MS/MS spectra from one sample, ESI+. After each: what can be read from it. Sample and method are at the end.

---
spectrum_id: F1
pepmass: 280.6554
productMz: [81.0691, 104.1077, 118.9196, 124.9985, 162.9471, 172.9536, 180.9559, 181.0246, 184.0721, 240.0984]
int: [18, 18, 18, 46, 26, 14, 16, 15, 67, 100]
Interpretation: Reads as inorganic or metal-containing ion. This scan alone may not settle the call. Eluted at 474 s.

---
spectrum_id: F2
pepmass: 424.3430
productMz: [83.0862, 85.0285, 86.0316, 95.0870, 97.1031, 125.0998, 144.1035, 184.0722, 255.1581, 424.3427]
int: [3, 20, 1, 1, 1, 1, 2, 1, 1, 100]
ion: ["C6H11+", "C4H5O2+", null, null, null, null, null, null, null, "C25H46NO4+ (precursor)"]
Interpretation: Composition C25H46NO4+; not identified further. Likely class: Fatty Acyls. This scan alone may not settle the call. Eluted at 472 s.

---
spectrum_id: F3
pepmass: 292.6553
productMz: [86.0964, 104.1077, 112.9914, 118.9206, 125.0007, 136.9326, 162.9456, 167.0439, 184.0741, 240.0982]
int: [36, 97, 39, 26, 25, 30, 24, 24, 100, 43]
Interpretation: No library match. No formula scored well. Small ions: 86.0964 C5H12N+. Eluted at 472 s.

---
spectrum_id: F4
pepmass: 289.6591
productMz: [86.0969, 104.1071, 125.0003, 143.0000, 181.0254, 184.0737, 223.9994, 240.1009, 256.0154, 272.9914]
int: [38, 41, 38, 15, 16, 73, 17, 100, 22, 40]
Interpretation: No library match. No formula scored well. Small ions: 86.0969 C5H12N+. Eluted at 483 s.

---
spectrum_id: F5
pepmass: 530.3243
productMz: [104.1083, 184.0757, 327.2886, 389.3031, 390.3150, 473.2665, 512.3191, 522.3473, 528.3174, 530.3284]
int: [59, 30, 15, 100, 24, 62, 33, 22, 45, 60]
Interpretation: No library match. No formula scored well. Eluted at 488 s.

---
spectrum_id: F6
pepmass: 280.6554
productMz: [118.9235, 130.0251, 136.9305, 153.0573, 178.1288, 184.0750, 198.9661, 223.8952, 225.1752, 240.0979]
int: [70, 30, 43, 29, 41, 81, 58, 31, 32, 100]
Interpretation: Reads as inorganic or metal-containing ion. This scan alone may not settle the call. Eluted at 476 s.

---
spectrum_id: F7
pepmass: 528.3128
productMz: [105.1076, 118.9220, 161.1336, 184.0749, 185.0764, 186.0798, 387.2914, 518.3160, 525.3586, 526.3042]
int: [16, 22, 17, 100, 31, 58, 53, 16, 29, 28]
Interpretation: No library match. No formula scored well. Eluted at 476 s.

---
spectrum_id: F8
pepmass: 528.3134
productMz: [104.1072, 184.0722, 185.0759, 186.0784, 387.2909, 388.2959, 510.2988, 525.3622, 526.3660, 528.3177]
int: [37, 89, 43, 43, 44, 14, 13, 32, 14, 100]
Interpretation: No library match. No formula scored well. Small ions: 104.1072 C5H14NO+. Possible markers: 104.1072 (choline). Eluted at 475 s.

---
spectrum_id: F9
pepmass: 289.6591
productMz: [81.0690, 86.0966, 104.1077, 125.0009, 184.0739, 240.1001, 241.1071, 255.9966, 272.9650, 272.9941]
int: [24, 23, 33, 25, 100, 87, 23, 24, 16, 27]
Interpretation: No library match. No formula scored well. Small ions: 86.0966 C5H12N+. Eluted at 481 s.

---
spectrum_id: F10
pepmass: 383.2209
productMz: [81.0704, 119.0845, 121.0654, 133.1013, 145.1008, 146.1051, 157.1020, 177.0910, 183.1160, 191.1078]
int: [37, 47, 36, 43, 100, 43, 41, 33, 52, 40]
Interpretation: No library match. No formula scored well. Small ions: 157.1020 C12H13+, 145.1008 C11H13+, 133.1013 C10H13+, 121.0654 C8H9O+, 81.0704 C6H9+. Eluted at 489 s.

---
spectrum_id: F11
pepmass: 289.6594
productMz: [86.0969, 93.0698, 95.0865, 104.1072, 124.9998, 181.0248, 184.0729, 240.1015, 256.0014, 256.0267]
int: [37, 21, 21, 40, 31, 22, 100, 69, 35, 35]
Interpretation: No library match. No formula scored well. Small ions: 86.0969 C5H12N+. Eluted at 482 s.

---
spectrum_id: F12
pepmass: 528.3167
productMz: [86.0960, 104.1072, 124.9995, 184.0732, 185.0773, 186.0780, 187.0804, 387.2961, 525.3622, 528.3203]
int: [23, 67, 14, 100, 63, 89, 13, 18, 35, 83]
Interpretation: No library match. No formula scored well. Small ions: 104.1072 C5H14NO+, 86.0960 C5H12N+. Possible markers: 104.1072 (choline). Eluted at 474 s.

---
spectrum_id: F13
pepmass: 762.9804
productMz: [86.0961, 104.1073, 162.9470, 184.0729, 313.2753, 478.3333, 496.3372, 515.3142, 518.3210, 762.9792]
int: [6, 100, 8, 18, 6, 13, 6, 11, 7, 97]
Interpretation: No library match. No formula scored well. Small ions: 104.1073 C5H14NO+, 86.0961 C5H12N+. Possible markers: 104.1073 (choline). Eluted at 467 s.

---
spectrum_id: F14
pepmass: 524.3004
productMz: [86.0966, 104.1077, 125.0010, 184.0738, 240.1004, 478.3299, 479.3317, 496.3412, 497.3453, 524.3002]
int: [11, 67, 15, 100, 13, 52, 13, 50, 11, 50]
ion: ["C5H12N+", "C5H14NO+", "C2H6O4P+", "C5H15NO4P+", "C8H19NO5P+", null, null, null, null, "C24H47NO9P+ (precursor)"]
Interpretation: Ion C24H47NO9P+, likely [M+H]+ of C24H46NO9P; structure open. This scan alone may not settle the call. Eluted at 469 s.
Possible structures for C24H46NO9P [M+H]+ (probability): C=C(C)C(=O)OCCCCCCCCCCCC(=O)OCC(O)COP(=O)([O-])OCC[N+](C)(C)C (27%) | none of these (73%)

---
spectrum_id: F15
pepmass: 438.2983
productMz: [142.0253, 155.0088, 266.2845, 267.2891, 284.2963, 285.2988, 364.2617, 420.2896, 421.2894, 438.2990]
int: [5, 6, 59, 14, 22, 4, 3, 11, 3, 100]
ion: [null, null, "C18H36N+ loss of C3H9O6P", null, "C18H38NO+ loss of C3H7O5P", null, "C18H39NO4P+ loss of C3H6O2", "C21H43NO5P+ loss of H2O", null, "C21H45NO6P+ (precursor)"]
Interpretation: Tentatively the lipid LPE O-16:1 (C21H44NO6P, [M+H]+). This scan alone may not settle the call. Eluted at 478 s.

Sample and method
Source: Homo sapiens
Instrument: maXis 4G
Preparation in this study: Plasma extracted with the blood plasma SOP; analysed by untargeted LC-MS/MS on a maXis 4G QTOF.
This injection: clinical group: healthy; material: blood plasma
Data set: Nobel twin study blood plasma
